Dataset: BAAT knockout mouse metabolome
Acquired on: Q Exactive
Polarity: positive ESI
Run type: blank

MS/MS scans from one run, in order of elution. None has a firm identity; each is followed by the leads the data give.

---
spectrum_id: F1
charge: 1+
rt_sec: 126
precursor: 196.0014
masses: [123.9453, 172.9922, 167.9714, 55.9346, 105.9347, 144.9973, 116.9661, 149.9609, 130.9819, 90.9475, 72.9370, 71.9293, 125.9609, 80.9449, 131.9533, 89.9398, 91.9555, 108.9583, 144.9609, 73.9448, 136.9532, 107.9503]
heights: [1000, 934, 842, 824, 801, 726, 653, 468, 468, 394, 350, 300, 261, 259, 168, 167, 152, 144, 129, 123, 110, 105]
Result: Likely inorganic or metal-containing ion.

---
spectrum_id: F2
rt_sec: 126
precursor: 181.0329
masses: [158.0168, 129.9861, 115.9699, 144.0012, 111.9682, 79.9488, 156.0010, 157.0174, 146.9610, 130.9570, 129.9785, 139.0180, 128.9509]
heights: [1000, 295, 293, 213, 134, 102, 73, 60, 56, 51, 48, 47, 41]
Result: Likely inorganic or metal-containing ion.

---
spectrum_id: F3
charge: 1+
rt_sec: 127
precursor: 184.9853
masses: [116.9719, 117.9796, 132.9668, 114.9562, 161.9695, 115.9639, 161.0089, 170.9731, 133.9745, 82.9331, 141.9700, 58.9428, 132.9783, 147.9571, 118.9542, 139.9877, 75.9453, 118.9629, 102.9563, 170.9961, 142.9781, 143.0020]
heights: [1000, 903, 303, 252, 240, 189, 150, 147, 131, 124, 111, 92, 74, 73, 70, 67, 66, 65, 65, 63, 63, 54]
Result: Likely inorganic or metal-containing ion.

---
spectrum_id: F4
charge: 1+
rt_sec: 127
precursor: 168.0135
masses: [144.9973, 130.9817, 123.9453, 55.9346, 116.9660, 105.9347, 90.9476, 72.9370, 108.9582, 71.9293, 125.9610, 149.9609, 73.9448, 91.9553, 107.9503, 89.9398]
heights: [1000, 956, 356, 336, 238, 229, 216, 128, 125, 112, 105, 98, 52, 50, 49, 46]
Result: Likely inorganic or metal-containing ion.

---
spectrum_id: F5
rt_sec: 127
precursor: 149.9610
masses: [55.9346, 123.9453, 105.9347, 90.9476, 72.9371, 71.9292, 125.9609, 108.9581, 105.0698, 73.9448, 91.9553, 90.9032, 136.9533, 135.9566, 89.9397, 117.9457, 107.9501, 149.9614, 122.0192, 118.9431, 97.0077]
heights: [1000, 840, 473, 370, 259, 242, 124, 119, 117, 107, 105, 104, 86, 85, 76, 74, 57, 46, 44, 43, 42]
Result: Likely inorganic or metal-containing ion.

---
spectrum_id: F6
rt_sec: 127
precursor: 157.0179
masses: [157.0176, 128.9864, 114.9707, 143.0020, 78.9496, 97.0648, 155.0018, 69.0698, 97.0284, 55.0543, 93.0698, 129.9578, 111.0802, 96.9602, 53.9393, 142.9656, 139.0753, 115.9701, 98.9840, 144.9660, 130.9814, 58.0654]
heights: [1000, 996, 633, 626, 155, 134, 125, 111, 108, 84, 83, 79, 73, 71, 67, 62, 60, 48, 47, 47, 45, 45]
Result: Neutral losses: C2H4 to 128.9864, C3H6 to 114.9707. Fragments with one fitting formula: 97.0284 C5H5O2+.

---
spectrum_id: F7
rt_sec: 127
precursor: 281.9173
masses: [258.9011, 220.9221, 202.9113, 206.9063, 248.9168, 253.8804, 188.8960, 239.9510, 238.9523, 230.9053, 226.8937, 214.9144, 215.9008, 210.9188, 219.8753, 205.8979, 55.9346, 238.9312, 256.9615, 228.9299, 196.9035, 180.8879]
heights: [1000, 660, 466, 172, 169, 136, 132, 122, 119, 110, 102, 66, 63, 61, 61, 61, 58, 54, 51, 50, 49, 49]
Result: Likely inorganic or metal-containing ion.

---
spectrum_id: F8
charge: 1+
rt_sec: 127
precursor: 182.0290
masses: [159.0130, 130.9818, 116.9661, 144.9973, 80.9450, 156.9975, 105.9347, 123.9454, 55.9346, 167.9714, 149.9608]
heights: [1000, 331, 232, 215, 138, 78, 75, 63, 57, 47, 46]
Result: Likely inorganic or metal-containing ion.

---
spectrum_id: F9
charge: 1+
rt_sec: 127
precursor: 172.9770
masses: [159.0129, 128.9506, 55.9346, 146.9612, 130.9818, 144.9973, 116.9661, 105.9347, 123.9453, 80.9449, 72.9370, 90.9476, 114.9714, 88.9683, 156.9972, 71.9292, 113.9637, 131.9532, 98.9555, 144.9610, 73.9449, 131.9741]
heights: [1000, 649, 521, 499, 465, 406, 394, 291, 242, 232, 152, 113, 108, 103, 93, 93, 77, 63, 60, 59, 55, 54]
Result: Likely inorganic or metal-containing ion.

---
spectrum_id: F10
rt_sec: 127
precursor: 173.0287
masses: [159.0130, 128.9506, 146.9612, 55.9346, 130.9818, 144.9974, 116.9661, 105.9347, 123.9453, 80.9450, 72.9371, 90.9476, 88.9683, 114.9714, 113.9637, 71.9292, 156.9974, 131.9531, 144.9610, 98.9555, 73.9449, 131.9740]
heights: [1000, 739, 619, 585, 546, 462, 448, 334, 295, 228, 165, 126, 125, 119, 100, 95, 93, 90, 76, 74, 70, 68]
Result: Likely inorganic or metal-containing ion.

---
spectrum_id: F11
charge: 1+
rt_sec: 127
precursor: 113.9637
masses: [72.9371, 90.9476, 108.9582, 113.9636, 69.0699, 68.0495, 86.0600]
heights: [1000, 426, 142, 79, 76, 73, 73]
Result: Likely iron adduct ion: FeC2H4NO+.

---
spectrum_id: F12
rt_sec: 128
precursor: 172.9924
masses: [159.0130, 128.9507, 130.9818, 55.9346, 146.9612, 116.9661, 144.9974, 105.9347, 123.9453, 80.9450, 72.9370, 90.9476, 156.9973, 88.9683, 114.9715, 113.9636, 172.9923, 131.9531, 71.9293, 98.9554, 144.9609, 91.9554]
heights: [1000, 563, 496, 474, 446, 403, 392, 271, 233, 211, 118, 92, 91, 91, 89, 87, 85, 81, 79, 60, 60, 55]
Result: Likely inorganic or metal-containing ion.

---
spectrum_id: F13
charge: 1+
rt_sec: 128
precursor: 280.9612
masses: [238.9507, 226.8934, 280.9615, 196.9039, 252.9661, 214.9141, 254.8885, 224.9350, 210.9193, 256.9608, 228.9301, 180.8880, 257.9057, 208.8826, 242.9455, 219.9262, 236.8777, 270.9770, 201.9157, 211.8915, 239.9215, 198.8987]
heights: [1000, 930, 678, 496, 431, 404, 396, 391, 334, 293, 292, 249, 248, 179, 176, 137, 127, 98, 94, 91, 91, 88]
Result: Likely inorganic or metal-containing ion.

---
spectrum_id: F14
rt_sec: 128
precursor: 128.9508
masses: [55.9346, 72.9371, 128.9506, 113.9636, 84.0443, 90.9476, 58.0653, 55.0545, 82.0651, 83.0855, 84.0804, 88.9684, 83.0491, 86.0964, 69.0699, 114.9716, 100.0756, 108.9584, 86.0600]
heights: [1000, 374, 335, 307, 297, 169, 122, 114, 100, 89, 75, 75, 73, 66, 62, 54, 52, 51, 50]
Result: Likely inorganic or metal-containing ion.

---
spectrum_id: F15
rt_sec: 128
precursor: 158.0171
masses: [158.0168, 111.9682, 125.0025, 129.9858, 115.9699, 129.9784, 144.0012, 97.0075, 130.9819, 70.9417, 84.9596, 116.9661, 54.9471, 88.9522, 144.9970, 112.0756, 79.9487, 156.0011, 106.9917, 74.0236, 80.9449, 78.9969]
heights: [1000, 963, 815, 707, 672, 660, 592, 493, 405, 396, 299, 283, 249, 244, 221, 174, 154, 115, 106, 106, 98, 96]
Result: Neutral losses: C2H4 to 129.9858, C3H6 to 115.9699.

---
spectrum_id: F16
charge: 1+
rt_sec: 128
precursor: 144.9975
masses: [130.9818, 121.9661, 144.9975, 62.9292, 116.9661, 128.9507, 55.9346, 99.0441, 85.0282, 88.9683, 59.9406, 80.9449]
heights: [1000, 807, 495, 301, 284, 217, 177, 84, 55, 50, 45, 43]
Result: Likely inorganic or metal-containing ion.

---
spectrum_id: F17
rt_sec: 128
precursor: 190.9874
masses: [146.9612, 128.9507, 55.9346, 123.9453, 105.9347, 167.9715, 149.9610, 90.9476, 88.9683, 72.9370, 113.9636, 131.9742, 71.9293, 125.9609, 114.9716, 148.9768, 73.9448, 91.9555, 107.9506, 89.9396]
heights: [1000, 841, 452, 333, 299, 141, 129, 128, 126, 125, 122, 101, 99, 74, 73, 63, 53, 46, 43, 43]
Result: Likely inorganic or metal-containing ion.

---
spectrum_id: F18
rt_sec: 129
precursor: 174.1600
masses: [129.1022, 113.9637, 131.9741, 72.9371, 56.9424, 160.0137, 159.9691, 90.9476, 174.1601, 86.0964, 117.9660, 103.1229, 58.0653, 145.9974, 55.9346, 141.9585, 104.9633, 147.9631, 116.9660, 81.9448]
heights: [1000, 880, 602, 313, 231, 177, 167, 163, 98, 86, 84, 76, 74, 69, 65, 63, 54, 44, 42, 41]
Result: Composition C8H20N3O+; not identified further. A better scan would help confirm this. Much of the strong signal is not assigned to this ion.

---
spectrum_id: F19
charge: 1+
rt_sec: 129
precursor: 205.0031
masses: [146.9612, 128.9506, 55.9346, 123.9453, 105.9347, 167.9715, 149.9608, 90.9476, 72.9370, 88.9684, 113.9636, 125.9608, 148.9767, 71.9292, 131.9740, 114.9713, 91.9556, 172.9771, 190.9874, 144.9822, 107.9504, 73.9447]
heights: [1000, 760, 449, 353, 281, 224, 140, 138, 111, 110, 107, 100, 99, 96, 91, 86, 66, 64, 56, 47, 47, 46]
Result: Likely inorganic or metal-containing ion.

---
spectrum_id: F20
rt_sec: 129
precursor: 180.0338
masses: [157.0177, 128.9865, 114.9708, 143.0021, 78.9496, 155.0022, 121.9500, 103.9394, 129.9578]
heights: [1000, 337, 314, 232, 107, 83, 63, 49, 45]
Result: Likely inorganic or metal-containing ion.

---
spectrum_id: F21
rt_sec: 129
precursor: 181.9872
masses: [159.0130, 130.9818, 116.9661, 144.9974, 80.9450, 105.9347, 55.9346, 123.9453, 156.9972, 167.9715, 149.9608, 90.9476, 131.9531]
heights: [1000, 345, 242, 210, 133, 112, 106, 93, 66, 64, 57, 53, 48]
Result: Likely inorganic or metal-containing ion.

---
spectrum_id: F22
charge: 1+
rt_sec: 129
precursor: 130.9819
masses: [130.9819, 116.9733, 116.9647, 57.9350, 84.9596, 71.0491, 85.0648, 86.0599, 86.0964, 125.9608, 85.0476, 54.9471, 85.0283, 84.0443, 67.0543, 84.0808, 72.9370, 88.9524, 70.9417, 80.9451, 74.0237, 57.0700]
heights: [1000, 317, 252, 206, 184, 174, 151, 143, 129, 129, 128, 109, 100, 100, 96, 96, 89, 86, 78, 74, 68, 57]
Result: Not annotated.
